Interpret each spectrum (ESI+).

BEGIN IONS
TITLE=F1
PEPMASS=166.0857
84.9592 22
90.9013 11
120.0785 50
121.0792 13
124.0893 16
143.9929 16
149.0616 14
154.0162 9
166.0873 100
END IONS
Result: Composition C9H12NO2+; not identified further. Elutes at 0.8 min.

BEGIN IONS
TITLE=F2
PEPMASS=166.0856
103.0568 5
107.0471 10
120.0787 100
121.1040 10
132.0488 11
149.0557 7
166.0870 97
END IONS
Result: Ion formula probably C9H12NO2+. A better scan would help confirm this. Elutes at 0.8 min.

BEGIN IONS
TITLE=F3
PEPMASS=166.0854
84.9609 20
85.0673 14
120.0798 89 C8H10N+ phenylalanine immonium
124.0850 11
125.9865 9
131.9959 7
146.9332 8
162.0103 6
166.0853 100 C9H12NO2+ (precursor)
END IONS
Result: Likely Phenylalanine, NC(Cc1ccccc1)C(=O)O (C9H11NO2, [M+H]+). Class: Carboxylic acids and derivatives. Elutes at 0.9 min.
Possible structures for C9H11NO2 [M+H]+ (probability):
- Phenylalanine, NC(Cc1ccccc1)C(=O)O (0.87)
- none of these (0.13)

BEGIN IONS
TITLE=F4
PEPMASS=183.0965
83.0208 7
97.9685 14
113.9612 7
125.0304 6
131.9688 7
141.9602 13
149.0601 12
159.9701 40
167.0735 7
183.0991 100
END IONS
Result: Likely inorganic or metal-containing ion. Elutes at 1.3 min.

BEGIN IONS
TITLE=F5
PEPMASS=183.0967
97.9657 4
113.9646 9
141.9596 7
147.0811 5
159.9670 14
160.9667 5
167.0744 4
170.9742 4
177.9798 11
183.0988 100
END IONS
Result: Likely inorganic or metal-containing ion. Elutes at 1.6 min.

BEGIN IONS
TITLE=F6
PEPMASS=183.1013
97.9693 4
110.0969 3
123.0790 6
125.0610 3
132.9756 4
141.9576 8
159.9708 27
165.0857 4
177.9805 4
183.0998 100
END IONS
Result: Ion formula probably C10H15O3+. Elutes at 1.6 min.

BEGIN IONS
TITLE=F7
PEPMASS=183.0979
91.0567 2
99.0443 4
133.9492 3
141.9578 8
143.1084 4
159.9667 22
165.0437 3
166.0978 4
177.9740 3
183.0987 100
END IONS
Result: Ion formula probably C6H11N6O+. A better scan would help confirm this. Elutes at 1.7 min.

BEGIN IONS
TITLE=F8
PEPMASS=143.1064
84.9603 6
101.0696 3
107.0870 13
108.0864 9
119.9578 7
125.0965 44 C8H13O+ (H2O lost)
143.1079 100 C8H15O2+ (precursor)
END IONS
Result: Ion C8H15O2+, likely [M+H]+ of C8H14O2; structure open. A better scan would help confirm this. Elutes at 1.7 min.
Possible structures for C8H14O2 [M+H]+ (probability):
- gamma-Octanolactone, CCCCC1CCC(=O)O1 (0.09)
- 3,6-Octanedione, CCC(=O)CCC(=O)CC (0.04)
- 6-methylheptane-2,5-dione, CC(=O)CCC(=O)C(C)C (0.03)
- 3-methylheptane-2,6-dione, CC(=O)CCC(C)C(C)=O (0.03)
- 2,5-Octanedione, CCCC(=O)CCC(C)=O (0.03)
- none of these (0.78)

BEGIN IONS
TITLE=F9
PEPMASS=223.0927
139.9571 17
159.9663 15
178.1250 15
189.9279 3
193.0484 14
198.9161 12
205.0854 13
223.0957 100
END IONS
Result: Ion formula probably C10H16NaO4+. A better scan would help confirm this. Elutes at 2.0 min.

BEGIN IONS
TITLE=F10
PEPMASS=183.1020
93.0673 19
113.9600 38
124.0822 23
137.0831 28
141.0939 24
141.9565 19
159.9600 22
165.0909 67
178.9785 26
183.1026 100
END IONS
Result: Ion formula probably C10H15O3+. Elutes at 2.1 min.

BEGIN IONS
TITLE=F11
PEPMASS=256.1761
89.0580 7
133.0840 5
152.0995 4
189.0060 5
190.1058 5 C8H16NO4+ (C2H10O2 lost)
237.1894 9
238.1800 5
239.1485 100 C10H23O6+ (NH3 lost)
240.1500 9
241.1475 7
END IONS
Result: Likely pentaethylene glycol, OCCOCCOCCOCCOCCO (C10H22O6, [M+NH4]+). A better scan would help confirm this. Elutes at 2.1 min.
Possible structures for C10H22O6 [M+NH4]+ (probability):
- pentaethylene glycol, OCCOCCOCCOCCOCCO (0.82)
- none of these (0.18)

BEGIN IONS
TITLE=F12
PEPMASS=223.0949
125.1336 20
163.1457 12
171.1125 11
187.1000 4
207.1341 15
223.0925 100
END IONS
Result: Ion formula probably C10H16NaO4+. A better scan would help confirm this. Elutes at 2.1 min.

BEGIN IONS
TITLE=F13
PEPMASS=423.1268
123.0467 43
139.0384 27 C7H7O3+
140.0440 9
153.0502 10
221.0791 18 C12H13O4+
239.0107 10
261.1419 12
291.0853 100 C15H15O6+
292.0879 13
331.2096 15
END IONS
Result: [M+H]+ of C20H22O10; a weak lead is Oc1ccc(C2Oc3cc(OC4OCC(O)C(O)C4O)cc(O)c3CC2O)cc1O or something close to it. Elutes at 2.3 min.
Possible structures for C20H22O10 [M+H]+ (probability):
- Oc1ccc(C2Oc3cc(OC4OCC(O)C(O)C4O)cc(O)c3CC2O)cc1O (0.27)
- OCC1OC(Oc2cc(O)c3c(c2)OC(c2ccc(O)c(O)c2)C(O)C3)C(O)C1O (0.15)
- Oc1cc(OC2OCC(O)C(O)C2O)c2c(c1)OC(c1ccc(O)c(O)c1)C(O)C2 (0.06)
- OCC1OC(OC2Cc3c(O)cc(O)cc3OC2c2ccc(O)c(O)c2)C(O)C1O (0.04)
- none of these (0.48)

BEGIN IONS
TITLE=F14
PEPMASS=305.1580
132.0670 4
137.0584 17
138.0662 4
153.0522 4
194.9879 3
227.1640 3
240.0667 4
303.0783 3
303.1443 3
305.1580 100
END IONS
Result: Ion formula probably C12H26NaO7+. Another ion of the same compound would help confirm this. Elutes at 2.3 min.

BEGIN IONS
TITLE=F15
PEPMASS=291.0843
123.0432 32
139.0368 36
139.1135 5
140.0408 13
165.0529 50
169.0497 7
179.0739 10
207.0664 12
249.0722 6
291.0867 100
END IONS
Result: Composition C15H15O6+; not identified further. A better scan would help confirm this. Elutes at 2.3 min.

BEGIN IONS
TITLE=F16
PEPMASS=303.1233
99.0392 5
137.0594 100 C8H9O2+
138.0623 16
149.0605 6 C9H9O2+
197.0563 5
198.0750 8
213.0894 6 C14H13O2+ (C3H6O3 lost)
233.1150 4
241.0922 6
273.1071 17
END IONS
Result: Ion C17H19O5+, likely [M+H]+ of C17H18O5; structure open. A better scan would help confirm this. Elutes at 2.3 min.
Possible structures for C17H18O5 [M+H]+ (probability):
- 1,3-bis(4-hydroxy-2-methoxyphenyl)propan-1-one, COc1cc(O)ccc1CCC(=O)c1ccc(O)cc1OC (0.10)
- 1,3-bis(2-hydroxy-4-methoxyphenyl)propan-1-one, COc1ccc(CCC(=O)c2ccc(OC)cc2O)c(O)c1 (0.03)
- COc1ccc(CCC(=O)c2c(O)cc(C)cc2O)cc1O (0.03)
- none of these (0.84)

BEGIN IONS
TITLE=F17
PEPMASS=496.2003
170.0599 14 C11H8NO+
185.0795 100 C9H13O4+
186.0813 16
235.0952 6 C13H15O4+
268.0760 5 C19H10NO+
281.0968 8
282.1083 7
317.1217 7 C14H21O8+
347.1326 20 C15H23O9+
348.1380 8
END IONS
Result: Ion C20H34NO13+, likely [M+NH4]+ of C20H30O13; structure open. Elutes at 2.4 min.

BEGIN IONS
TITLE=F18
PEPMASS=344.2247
89.0608 12 C4H9O2+
133.0849 29 C6H13O3+
151.1479 17 C11H19+
182.0522 13
185.0859 55
211.0903 11
255.1250 14
325.0534 14
327.2011 100 C14H31O8+ (NH3 lost)
328.1977 29 C13H30NO8+ (CH4 lost)
END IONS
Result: Composition C14H34NO8+; not identified further. A better scan would help confirm this. Elutes at 2.4 min.

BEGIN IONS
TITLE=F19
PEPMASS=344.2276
139.0386 18 C7H7O3+
177.1110 26 C8H17O4+
181.0435 16
185.0802 37 C9H13O4+
186.0799 14
197.1006 15 C7H17O6+
211.1269 14
326.0283 19
327.2003 100 C14H31O8+ (NH3 lost)
328.1950 35 C13H30NO8+ (CH4 lost)
END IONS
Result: Composition C14H34NO8+; not identified further. A better scan would help confirm this. Elutes at 2.4 min.

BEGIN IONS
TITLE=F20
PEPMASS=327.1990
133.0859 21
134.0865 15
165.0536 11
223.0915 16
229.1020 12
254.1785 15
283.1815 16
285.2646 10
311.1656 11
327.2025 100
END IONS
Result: Ion formula probably C14H31O8+. A better scan would help confirm this. Elutes at 2.5 min.

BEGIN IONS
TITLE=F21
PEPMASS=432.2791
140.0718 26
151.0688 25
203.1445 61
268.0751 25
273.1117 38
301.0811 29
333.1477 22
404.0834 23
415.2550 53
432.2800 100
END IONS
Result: Ion formula probably C18H42NO10+. A better scan would help confirm this. Elutes at 2.5 min.

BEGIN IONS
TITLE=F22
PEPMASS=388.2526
109.0603 10
132.0975 8
133.0884 8
177.1107 10 C8H17O4+
207.1361 14
239.1481 7 C10H23O6+
371.2263 100 C16H35O9+ (NH3 lost)
372.2361 17
373.2334 9
388.2527 60 C16H38NO9+ (precursor)
END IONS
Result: Likely Octaethylene glycol, OCCOCCOCCOCCOCCOCCOCCOCCO (C16H34O9, [M+NH4]+). Class: Organooxygen compounds. A better scan would help confirm this. Elutes at 2.5 min.
Possible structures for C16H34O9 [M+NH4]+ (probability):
- Octaethylene glycol, OCCOCCOCCOCCOCCOCCOCCOCCO (0.82)
- none of these (0.18)

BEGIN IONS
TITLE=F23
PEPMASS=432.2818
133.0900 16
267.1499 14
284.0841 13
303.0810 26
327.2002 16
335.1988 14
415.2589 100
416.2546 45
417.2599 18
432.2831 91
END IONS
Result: Ion formula probably C18H42NO10+. The call may need more than this one scan. Elutes at 2.6 min.

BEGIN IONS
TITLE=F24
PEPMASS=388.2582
89.0592 6
95.0873 5
135.1152 5
179.1081 6
207.1352 7 C11H20NaO2+
223.1525 5
303.1301 5
323.1161 5
371.2286 100 C20H32N2NaO3+ (NH3 lost)
372.2352 18 C20H33N2NaO3+•
END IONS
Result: [M+Na]+ of C20H35N3O3; best candidate, uncertain: CCOC(=O)N1CCCC(N2CCC(C(=O)NC3(C)CCC3)CC2)CC1. A better scan would help confirm this. Elutes at 2.6 min.
Possible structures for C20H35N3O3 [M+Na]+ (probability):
- CCOC(=O)N1CCCC(N2CCC(C(=O)NC3(C)CCC3)CC2)CC1 (0.65)
- none of these (0.35)

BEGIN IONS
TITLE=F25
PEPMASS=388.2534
85.0652 4 C5H9O+
89.0600 8 C4H9O2+
177.1080 15
207.1346 12
221.1373 6
259.0728 4
347.2195 5
371.2280 100 C16H35O9+ (NH3 lost)
372.2374 10
388.2522 21 C16H38NO9+ (precursor)
END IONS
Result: Likely Octaethylene glycol, OCCOCCOCCOCCOCCOCCOCCOCCO (C16H34O9, [M+NH4]+). A better scan would help confirm this. Elutes at 2.6 min.
Possible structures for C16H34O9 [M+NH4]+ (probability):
- Octaethylene glycol, OCCOCCOCCOCCOCCOCCOCCOCCO (0.85)
- none of these (0.15)

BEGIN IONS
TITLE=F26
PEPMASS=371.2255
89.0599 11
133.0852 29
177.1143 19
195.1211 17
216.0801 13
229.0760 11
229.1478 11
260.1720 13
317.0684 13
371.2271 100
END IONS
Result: Ion formula probably C16H35O9+. Elutes at 2.6 min.

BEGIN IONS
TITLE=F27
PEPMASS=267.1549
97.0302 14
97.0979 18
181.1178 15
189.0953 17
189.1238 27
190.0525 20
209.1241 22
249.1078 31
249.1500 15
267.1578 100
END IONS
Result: Ion formula probably C13H24NaO4+. A better scan would help confirm this. Elutes at 2.6 min.

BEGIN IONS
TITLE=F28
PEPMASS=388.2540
89.0628 5
133.0851 8 C6H13O3+
177.1107 8 C8H17O4+
207.1374 4
221.1405 3
371.2279 100 C16H35O9+ (NH3 lost)
372.2338 15
373.2338 3
388.2517 24 C16H38NO9+ (precursor)
END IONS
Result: Likely Octaethylene glycol, OCCOCCOCCOCCOCCOCCOCCOCCO (C16H34O9, [M+NH4]+). Class: Organooxygen compounds. Elutes at 2.6 min.
Possible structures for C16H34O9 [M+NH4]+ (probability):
- Octaethylene glycol, OCCOCCOCCOCCOCCOCCOCCOCCO (0.88)
- none of these (0.12)

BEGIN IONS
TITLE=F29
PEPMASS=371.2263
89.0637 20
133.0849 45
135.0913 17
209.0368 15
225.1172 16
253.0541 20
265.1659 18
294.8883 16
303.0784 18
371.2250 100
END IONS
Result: Composition C16H35O9+; not identified further. A better scan would help confirm this. Elutes at 2.6 min.

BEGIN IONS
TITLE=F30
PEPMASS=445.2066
111.0432 10 C6H7O2+
186.1357 11
193.0922 12
241.1209 10 C16H17O2+
247.1321 38 C15H19O3+
265.1432 100 C15H21O4+
266.1549 16
314.2002 10
387.1536 11
429.2701 10
END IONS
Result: Ion C21H33O10+, likely [M+H]+ of C21H32O10; structure open. Elutes at 2.6 min.
Possible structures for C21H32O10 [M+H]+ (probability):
- dihydrophaseic acid 4-O-glucoside, CC(C=CC1(O)C2(C)COC1(C)CC(OC1OC(CO)C(O)C(O)C1O)C2)=CC(=O)O (0.31)
- none of these (0.69)

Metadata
Sample origin: Homo sapiens
Acquired on: maXis
Preparation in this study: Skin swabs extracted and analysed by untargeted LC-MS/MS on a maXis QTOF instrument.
Clinical group: healthy
Material: skin swab
Study: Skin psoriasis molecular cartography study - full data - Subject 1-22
Keywords: Skin, Psoriasis
